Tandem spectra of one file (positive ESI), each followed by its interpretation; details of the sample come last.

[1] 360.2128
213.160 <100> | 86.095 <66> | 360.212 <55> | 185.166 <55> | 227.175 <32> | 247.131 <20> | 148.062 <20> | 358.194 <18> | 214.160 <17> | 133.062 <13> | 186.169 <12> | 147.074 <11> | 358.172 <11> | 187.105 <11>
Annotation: C16H30N3O6+; most likely C16H29N3O6 as [M+H]+. No structure assigned. RT = 1.7 min.
Candidates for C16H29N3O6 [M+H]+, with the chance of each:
- Leu-Val-Glu, CC(C)CC(N)C(=O)NC(C(=O)NC(CCC(=O)O)C(=O)O)C(C)C, p=0.18
- Val-Leu-Glu, CC(C)CC(NC(=O)C(N)C(C)C)C(=O)NC(CCC(=O)O)C(=O)O, p=0.13
- Ile-Val-Glu, CCC(C)C(N)C(=O)NC(C(=O)NC(CCC(=O)O)C(=O)O)C(C)C, p=0.09
- Val-Ile-Glu, CCC(C)C(NC(=O)C(N)C(C)C)C(=O)NC(CCC(=O)O)C(=O)O, p=0.04
- not listed, p=0.56
Assigned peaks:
- 148.062 C8H8N2O+•
- 185.166 C10H21N2O+ loss of C6H9NO5
- 213.160 C11H21N2O2+ loss of C5H9NO4
- 214.160 C15H20N+ loss of CH10N2O6
- 227.175 C12H23N2O2+ loss of C4H7NO4
- 247.131 C13H17N3O2+•
- 360.212 C16H30N3O6+ (precursor)

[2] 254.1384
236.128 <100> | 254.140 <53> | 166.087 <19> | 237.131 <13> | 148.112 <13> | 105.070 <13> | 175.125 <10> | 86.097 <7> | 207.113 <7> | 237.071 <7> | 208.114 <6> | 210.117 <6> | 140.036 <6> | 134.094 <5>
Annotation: C13H20NO4+; most likely C13H19NO4 as [M+H]+. No structure assigned. RT = 1.7 min.
Assigned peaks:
- 86.097 C5H12N+ loss of C8H8O4
- 105.070 C8H9+ loss of C5H11NO4
- 148.112 C10H14N+ loss of C3H6O4
- 236.128 C13H18NO3+ loss of H2O
- 254.140 C13H20NO4+ (precursor)

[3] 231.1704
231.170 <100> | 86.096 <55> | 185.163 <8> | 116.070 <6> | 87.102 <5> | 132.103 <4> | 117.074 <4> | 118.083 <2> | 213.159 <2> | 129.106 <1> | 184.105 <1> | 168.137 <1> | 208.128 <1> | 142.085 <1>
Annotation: C11H23N2O3+; most likely C11H22N2O3 as [M+H]+. No structure assigned. Likely class: Carboxylic acids and derivatives. A better scan would help confirm this. RT = 1.7 min.
Candidates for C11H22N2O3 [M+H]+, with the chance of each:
- CCCCNCC(=O)NC(C(=O)O)C(C)C, p=0.30
- H-Ile-Val-OH, CCC(C)C(N)C(=O)NC(C(=O)O)C(C)C, p=0.03
- Valylleucine, CC(C)CC(NC(=O)C(N)C(C)C)C(=O)O, p=0.03
- not listed, p=0.64
Assigned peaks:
- 86.096 C5H12N+ loss of C6H11NO3
- 132.103 C6H14NO2+ loss of C5H9NO
- 231.170 C11H23N2O3+ (precursor)

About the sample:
Species: Mus musculus
Acquired on: maXis
Study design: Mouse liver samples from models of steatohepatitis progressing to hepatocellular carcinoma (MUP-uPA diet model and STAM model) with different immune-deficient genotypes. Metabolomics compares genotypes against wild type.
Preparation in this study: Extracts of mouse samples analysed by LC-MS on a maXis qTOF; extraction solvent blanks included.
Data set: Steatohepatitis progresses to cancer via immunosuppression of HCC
Keywords: HCC, NAFLD, NASH
